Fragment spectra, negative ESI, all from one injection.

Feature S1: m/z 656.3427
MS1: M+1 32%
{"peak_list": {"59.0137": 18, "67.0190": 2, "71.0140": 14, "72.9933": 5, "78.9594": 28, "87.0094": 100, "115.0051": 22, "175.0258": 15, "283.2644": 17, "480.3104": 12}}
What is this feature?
Neutral losses: C6H8O6 to 480.3104. Small ions: 72.9933 C2HO3-, 71.0140 C3H3O2-, 59.0137 C2H3O2-. No confident formula. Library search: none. It comes off at 7.8 min. CE 53.

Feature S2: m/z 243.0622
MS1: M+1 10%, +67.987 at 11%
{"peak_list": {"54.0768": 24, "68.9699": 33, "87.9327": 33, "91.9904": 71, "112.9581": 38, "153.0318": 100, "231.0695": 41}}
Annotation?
Ion formula probably C9H11N2O6-. It comes off at 7.8 min. CE 53.

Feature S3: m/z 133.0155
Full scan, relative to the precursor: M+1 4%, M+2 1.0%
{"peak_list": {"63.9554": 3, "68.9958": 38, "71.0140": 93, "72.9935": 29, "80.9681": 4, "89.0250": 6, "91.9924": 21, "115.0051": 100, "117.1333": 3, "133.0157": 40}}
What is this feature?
Neutral losses: H2O to 115.0051, C2H4O2 to 72.9935. Small ions: 72.9935 C2HO3-, 71.0140 C3H3O2-. No confident formula. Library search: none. It comes off at 7.8 min. CE 53.

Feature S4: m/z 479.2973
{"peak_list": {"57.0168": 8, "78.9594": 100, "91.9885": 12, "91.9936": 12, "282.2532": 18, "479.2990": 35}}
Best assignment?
Probably LPE 18:1, C23H46NO7P, as [M-H]-. What was isolated is the M+1 isotope of that ion. It comes off at 7.8 min. CE 53.

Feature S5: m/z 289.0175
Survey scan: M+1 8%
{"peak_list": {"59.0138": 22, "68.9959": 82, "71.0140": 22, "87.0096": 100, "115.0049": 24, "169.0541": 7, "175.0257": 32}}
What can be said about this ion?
Likely Ascorbic acid, O=C1OC(C(O)CO)C(O)=C1O or a close isomer (C6H8O6, [M+CF3COO]-). Another ion of the same compound would help confirm this. It comes off at 7.8 min. CE 53.
Fragment ions: 59.0138 C2H3O2-; 68.9959 CF3-; 71.0140 C3H3O2-; 87.0096 C3H3O3-; 115.0049 CH4FO5-

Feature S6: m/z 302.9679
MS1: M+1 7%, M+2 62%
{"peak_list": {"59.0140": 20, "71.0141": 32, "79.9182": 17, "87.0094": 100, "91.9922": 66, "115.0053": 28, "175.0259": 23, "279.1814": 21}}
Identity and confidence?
Small ions: 71.0141 C3H3O2-, 59.0140 C2H3O2-. No confident formula. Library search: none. It comes off at 7.8 min. CE 53.

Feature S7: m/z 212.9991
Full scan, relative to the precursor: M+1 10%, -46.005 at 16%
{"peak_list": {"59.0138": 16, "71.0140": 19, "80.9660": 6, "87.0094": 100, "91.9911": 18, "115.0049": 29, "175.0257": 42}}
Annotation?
Small ions: 71.0140 C3H3O2-, 59.0138 C2H3O2-. No confident formula. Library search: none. It comes off at 7.8 min. CE 53.

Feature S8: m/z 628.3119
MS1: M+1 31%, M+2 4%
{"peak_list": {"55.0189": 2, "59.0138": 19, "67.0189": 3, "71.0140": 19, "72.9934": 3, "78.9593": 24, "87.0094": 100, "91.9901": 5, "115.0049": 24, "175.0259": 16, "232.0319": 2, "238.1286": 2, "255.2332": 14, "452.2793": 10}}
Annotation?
Small ions: 71.0140 C3H3O2-, 59.0138 C2H3O2-. No confident formula. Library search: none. It comes off at 7.8 min. CE 53.

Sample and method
Sample origin: Mus musculus
MS platform: Thermo Q Exactive Orbitrap
Preparation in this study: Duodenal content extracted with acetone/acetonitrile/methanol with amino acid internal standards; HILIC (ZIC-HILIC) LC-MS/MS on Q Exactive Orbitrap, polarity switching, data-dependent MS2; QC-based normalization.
Treatment: intracerebroventricular leptin
Dose: 3 µg per mouse
Material: duodenum intestinal content
Time: 4 h after injection
Sample: treatment group: Leptin
Study: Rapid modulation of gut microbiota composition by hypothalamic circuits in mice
